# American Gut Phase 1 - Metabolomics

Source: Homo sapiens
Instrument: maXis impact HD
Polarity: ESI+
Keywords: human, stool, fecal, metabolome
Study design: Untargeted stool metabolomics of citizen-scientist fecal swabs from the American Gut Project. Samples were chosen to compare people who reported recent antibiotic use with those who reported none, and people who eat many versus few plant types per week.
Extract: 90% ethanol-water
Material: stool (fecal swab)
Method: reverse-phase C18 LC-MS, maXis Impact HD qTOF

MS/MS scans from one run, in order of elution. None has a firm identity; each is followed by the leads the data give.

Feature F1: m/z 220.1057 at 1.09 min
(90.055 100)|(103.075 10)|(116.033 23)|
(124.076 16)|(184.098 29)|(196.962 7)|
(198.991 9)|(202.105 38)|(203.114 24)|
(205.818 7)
By mass alone: 90.055 C3H8NO2+.

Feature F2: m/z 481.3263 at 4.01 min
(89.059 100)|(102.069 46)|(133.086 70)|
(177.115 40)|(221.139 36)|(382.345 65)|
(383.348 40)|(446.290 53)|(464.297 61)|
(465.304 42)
Ion formula probably C26H45N2O6+. This scan alone may not settle the call.

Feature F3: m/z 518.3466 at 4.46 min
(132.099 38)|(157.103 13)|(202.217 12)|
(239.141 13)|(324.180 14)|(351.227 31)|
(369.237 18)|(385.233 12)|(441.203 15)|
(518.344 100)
Ion formula C30H48NO6+; adduct and structure open. This scan alone may not settle the call.

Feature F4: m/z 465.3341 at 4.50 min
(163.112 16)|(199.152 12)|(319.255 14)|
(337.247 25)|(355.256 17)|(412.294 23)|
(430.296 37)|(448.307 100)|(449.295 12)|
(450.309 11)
Mass differences fit NH3 to 448.307, H2O + NH3 to 430.296.

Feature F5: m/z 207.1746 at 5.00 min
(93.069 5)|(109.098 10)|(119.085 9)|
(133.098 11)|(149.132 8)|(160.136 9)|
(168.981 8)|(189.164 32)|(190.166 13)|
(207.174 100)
Ion formula C14H23O+; adduct and structure open.

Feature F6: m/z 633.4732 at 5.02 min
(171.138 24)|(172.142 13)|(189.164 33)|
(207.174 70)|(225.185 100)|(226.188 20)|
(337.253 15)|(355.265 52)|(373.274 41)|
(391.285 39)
By mass alone: 171.138 C10H19O2+.

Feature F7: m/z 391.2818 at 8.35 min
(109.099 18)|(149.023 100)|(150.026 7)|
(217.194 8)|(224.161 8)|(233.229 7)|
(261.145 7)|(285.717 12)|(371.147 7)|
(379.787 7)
Ion formula probably C22H40NaO4+.

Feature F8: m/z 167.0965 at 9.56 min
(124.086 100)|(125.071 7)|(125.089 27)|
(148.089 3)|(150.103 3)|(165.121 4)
Unknown.
